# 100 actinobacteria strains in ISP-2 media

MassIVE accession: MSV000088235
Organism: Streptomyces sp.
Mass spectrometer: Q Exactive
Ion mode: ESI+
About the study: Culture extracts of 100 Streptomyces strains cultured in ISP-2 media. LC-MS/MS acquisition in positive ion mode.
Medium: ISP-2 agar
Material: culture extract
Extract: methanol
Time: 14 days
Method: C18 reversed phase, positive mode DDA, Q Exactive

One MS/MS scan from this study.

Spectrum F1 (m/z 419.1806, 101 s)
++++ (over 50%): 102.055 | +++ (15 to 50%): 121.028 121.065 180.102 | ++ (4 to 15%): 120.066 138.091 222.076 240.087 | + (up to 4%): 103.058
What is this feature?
Candidate ion formulas, none certain: C21H27N2O7+ 0.62. Top candidate: [M+H]+ of C21H26N2O7. Under C21H27N2O7+: assigned ions: 240.087 C11H14NO5+, 222.076 C11H12NO4+, 180.102 C10H14NO2+, 138.091 C8H12NO+, 121.065 C8H9O+, 121.028 C7H5O2+, 120.066 C4H10NO3+, 102.055 C4H8NO2+.
